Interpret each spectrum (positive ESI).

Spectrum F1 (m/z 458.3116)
strong (>30%): 135.1167
medium (5-30%): 93.0702 [C7H9+] 95.0485 [C6H7O+] 107.0852 [C8H11+] 123.1174 133.1002 136.1207 151.1110 153.1270 191.1056 [C12H15O2+] 193.1179
weak (<5%): 81.0704 [C6H9+] 91.0540 [C7H7+] 152.1168
What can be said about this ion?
C24H44NO7+; most likely C24H40O7 as [M+NH4]+. No structure assigned. Observed at 7.6 min.

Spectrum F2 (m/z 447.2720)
strong (>30%): 327.2293 [C20H32NaO2+ loss of C4H8O4]
medium (5-30%): 135.1166 325.2141 328.2320 385.2339 [C22H34NaO4+ loss of C2H6O2] 387.2497 [C22H36NaO4+ loss of C2H4O2]
weak (<5%): 93.0701 107.0849 136.1193 191.1023 273.1458 329.2381 388.2557 445.2631
Which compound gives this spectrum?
C24H40NaO6+; most likely C24H40O6 as [M+Na]+. No structure assigned. Observed at 7.2 min.

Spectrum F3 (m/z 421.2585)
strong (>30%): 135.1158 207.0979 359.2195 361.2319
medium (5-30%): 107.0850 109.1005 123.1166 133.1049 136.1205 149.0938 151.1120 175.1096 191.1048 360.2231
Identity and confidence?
Ion formula probably C24H37O6+. Observed at 6.6 min.

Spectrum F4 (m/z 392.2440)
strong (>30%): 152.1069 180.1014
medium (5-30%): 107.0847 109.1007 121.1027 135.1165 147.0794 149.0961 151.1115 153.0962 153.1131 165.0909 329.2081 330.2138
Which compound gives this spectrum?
By mass alone: 109.1007 C8H13+, 107.0847 C8H11+. Observed at 6.6 min.

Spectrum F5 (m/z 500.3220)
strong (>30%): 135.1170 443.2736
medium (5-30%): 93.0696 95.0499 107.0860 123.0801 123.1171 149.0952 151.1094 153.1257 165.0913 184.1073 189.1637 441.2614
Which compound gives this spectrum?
By mass alone: 107.0860 C8H11+, 95.0499 C6H7O+, 93.0696 C7H9+. Observed at 6.8 min.

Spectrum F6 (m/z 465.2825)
strong (>30%): 343.2249 345.2403
medium (5-30%): 135.1163 149.0951 [C10H13O+] 151.1109 165.0922 195.0634 [C8H12NaO4+] 255.0837 [C10H16NaO6+] 342.2115 343.1891 344.2273 346.2435 403.2458 405.2603 [C22H38NaO5+ loss of C2H4O2]
Annotation?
C24H42NaO7+; most likely C24H42O7 as [M+Na]+. No structure assigned. Observed at 6.2 min.

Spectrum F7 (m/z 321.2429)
strong (>30%): 107.0851 [C8H11+] 109.1010 [C8H13+] 123.1160 135.1160 151.1113 153.1276
medium (5-30%): 69.0718 81.0706 [C6H9+] 93.0697 [C7H9+] 95.0859 [C7H11+] 110.1047 133.1012 136.1206 154.1289
Annotation?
C20H33O3+; most likely C20H32O3 as [M+H]+. No structure assigned. Observed at 7.6 min.

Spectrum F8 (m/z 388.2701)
strong (>30%): 125.0952 [C8H13O+] 143.1069 [C8H15O2+]
medium (5-30%): 105.0709 107.0852 [C8H11+] 109.1030 121.0999 133.1003 135.1187 144.1087 151.1104 152.1077 [C9H14NO+] 327.2300 329.2079 330.2149
Identity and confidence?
Ion formula probably C20H38NO6+. Observed at 6.9 min.

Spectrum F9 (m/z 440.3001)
strong (>30%): 107.0859 [C8H11+] 135.1174 151.1121 285.2213 303.2331 [C20H31O2+ loss of C4H11NO4]
medium (5-30%): 93.0701 [C7H9+] 109.0647 [C7H9O+] 109.1005 [C8H13+] 121.1018 123.1170 133.0997 136.1181 149.0945 167.1049
Identity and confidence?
C24H42NO6+; most likely C24H38O6 as [M+NH4]+. No structure assigned. Observed at 6.8 min.

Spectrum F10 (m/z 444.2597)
strong (>30%): 127.0747 [C7H11O2+] 135.1165
medium (5-30%): 93.0698 [C7H9+] 107.0854 [C8H11+] 136.1204 151.1119 153.1261 155.0699 [C8H11O3+] 173.0810 [C8H13O4+] 195.0632
weak (<5%): 105.0336 [C7H5O+] 121.1008 128.0797 287.2364 [C20H31O+ loss of C2H7NO7]
Best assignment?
C22H38NO8+; most likely C22H34O8 as [M+NH4]+. No structure assigned. Observed at 6.3 min.

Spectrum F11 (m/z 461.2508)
strong (>30%): 341.2085 [C20H30NaO3+ loss of C4H8O4]
medium (5-30%): 107.0852 [C8H11+] 123.1171 135.1165 149.0954 [C10H13O+] 151.1118 153.1274 189.0891 [C10H14NaO2+] 339.1922 [C20H28NaO3+ loss of C4H10O4] 340.1957 342.2126 343.2223 [C20H32NaO3+ loss of C4H6O4] 401.2297 [C22H34NaO5+ loss of C2H4O2] 403.2460
Identity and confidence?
C24H38NaO7+; most likely C24H38O7 as [M+Na]+. No structure assigned. Observed at 6.8 min.

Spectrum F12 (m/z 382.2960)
strong (>30%): 107.0858 [C8H11+] 135.1170
medium (5-30%): 81.0695 [C6H9+] 93.0705 [C7H9+] 95.0871 109.1001 [C8H13+] 119.0857 [C9H11+] 123.1179 136.1222 147.1194 151.1106 153.1295
weak (<5%): 133.0999 135.0830
What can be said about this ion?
Ion formula probably C22H40NO4+. This scan alone may not settle the call. Observed at 7.5 min.

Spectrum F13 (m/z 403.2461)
strong (>30%): 135.1165 343.2240 [C20H32NaO3+ loss of C2H4O2] 345.2382 [C20H34NaO3+ loss of C2H2O2]
medium (5-30%): 93.0686 107.0853 [C8H11+] 121.1011 153.1288 209.0793 [C9H14NaO4+ loss of C13H22O] 314.2848 341.2063 [C20H30NaO3+ loss of C2H6O2] 344.2292 346.2458 400.3229 403.2439 [C22H36NaO5+ precursor]
Best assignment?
C22H36NaO5+; most likely C22H36O5 as [M+Na]+. No structure assigned. Class: Prenol lipids. Observed at 6.8 min.

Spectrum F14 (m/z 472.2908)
strong (>30%): 135.1166
medium (5-30%): 93.0699 [C7H9+] 107.0855 [C8H11+] 123.0810 [C8H11O+] 136.1200 165.0914 [C10H13O2+] 184.1093
weak (<5%): 109.0652 123.0442 137.0953 151.1121 167.1060 201.1111 266.1143
Best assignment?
C24H42NO8+; most likely C24H38O8 as [M+NH4]+. No structure assigned. Observed at 6.9 min.

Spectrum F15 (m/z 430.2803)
strong (>30%): 135.1166
medium (5-30%): 93.0700 [C7H9+] 95.0492 [C6H7O+] 107.0849 [C8H11+] 136.1202
weak (<5%): 81.0706 105.0702 109.0642 109.1024 123.1170 133.1008 137.0955 151.1113 183.1032
What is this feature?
C22H40NO7+; most likely C22H36O7 as [M+NH4]+. No structure assigned. Observed at 7.0 min.

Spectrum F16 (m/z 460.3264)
strong (>30%): 107.0860 [C8H11+] 135.1165 151.1112 153.1268 341.2083 343.2242
medium (5-30%): 109.1007 [C8H13+] 123.1163 133.1019 136.1185 154.1315 345.2399 [C22H33O3+ loss of C2H13NO4] 401.2325 403.2475
What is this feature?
C24H46NO7+; most likely C24H42O7 as [M+NH4]+. No structure assigned. Observed at 6.3 min.

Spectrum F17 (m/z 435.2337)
strong (>30%): 107.0856 [C8H11+] 119.0855 [C9H11+] 135.0812 [C9H11O+]
medium (5-30%): 93.0702 [C7H9+] 123.1163 135.1166 136.0826 153.1267 165.0519 [C7H10NaO3+] 175.1103 191.1049 [C10H16NaO2+] 373.1985 375.2137 [C20H32NaO5+ loss of C2H4O2] 377.2261
What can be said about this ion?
Ion formula probably C22H36NaO7+. Another ion of the same compound would help confirm this. Observed at 6.3 min.

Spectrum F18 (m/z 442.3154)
strong (>30%): 105.0335 [C7H5O+] 127.0761 [C7H11O2+] 135.1166 155.0704 [C8H11O3+]
medium (5-30%): 93.0703 [C7H9+] 107.0847 [C8H11+] 117.0696 [C9H9+] 121.1005 134.0950 139.1110 [C9H15O+] 153.1284 173.0820 194.1176 [C11H16NO2+] 224.1071 [C15H14NO+]
What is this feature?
Ion formula probably C24H44NO6+. Observed at 6.3 min.

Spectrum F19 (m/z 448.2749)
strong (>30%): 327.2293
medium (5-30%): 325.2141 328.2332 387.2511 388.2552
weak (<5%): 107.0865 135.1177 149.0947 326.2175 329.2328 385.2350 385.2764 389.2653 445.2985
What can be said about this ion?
C24H40NaO6+; most likely C24H40O6 as [M+Na]+. No structure assigned. The selected precursor is its M+1 isotope peak. Observed at 7.3 min.

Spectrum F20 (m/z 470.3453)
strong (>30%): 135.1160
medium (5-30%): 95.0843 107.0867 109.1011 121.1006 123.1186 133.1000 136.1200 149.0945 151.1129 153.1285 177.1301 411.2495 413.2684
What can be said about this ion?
By mass alone: 109.1011 C8H13+. Observed at 7.5 min.

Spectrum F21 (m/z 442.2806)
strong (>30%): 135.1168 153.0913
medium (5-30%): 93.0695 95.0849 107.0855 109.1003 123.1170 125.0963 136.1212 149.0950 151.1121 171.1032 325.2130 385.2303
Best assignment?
By mass alone: 125.0963 C8H13O+, 109.1003 C8H13+, 107.0855 C8H11+, 95.0849 C7H11+, 93.0695 C7H9+. Observed at 7.0 min.

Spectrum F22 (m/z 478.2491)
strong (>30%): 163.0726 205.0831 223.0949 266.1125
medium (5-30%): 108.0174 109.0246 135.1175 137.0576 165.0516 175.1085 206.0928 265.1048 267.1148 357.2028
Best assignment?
Unknown. Observed at 6.8 min.

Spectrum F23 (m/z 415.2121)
strong (>30%): 119.0855 [C9H11+] 135.1168
medium (5-30%): 93.0704 [C7H9+] 107.0853 [C8H11+] 109.1009 [C8H13+] 120.0882 121.1006 135.0806 [C9H11O+] 139.1123 [C9H15O+] 149.0952 [C10H13O+] 153.1280 167.1058 [C10H15O2+] 357.2055 [C22H29O4+ loss of C2H2O2] 359.2186
What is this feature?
Ion formula probably C24H31O6+. Observed at 6.3 min.

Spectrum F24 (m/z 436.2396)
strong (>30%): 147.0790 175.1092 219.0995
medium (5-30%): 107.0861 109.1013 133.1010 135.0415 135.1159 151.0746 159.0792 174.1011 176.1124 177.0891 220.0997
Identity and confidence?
By mass alone: 109.1013 C8H13+, 107.0861 C8H11+. Observed at 7.0 min.

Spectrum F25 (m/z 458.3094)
strong (>30%): 135.1165 167.1063 [C10H15O2+] 341.2103 [C22H29O3+ loss of C2H15NO4]
medium (5-30%): 93.0695 [C7H9+] 107.0863 [C8H11+] 109.0638 [C7H9O+] 123.1155 133.1006 136.1187 149.0967 [C10H13O+] 151.1113 153.1277 339.1944 401.2308
Best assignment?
C24H44NO7+; most likely C24H40O7 as [M+NH4]+. No structure assigned. Observed at 7.0 min.

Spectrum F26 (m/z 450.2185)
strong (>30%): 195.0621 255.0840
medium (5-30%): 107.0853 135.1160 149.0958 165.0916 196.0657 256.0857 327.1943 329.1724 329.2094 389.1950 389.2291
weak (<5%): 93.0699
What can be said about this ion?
By mass alone: 165.0916 C10H13O2+, 107.0853 C8H11+. Observed at 6.4 min.

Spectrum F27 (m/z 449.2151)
strong (>30%): 195.0625 [C8H12NaO4+] 255.0841 [C10H16NaO6+ loss of C12H18O2]
medium (5-30%): 93.0699 [C7H9+] 133.1005 135.1151 196.0647 256.0887 327.1926 [C19H28NaO3+ loss of C3H6O5] 329.1723 [C18H26NaO4+ loss of C4H8O4] 331.2241 [C19H32NaO3+ loss of C3H2O5] 387.2135 [C21H32NaO5+ loss of CH2O3] 389.1925 [C20H30NaO6+ loss of C2H4O2] 389.2277
weak (<5%): 449.2160 [C22H34NaO8+ precursor]
What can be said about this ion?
Ion formula probably C22H34NaO8+. Observed at 6.3 min.

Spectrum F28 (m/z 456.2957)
strong (>30%): 135.1163
medium (5-30%): 93.0707 [C7H9+] 107.0855 [C8H11+] 109.0644 [C7H9O+] 121.1010 123.1170 133.1009 136.1197 139.1114 [C9H15O+] 149.0965 [C10H13O+] 151.1117 153.1269 167.1065 [C10H15O2+] 341.2063
Best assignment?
C24H42NO7+; most likely C24H38O7 as [M+NH4]+. No structure assigned. Observed at 7.1 min.

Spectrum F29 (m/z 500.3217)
strong (>30%): 107.0849 [C8H11+] 135.1164 153.1275 165.0899 [C10H13O2+] 183.1025 [C10H15O3+]
medium (5-30%): 93.0706 [C7H9+] 95.0852 [C7H11+] 123.0781 133.1013 147.0804 [C10H11O+] 149.0963 [C10H13O+] 151.1118 167.1059 [C10H15O2+] 443.2751
What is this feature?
C26H46NO8+; most likely C26H42O8 as [M+NH4]+. No structure assigned. Observed at 6.2 min.

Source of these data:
Source given for the study: food metagenome
MS platform: maXis
Preparation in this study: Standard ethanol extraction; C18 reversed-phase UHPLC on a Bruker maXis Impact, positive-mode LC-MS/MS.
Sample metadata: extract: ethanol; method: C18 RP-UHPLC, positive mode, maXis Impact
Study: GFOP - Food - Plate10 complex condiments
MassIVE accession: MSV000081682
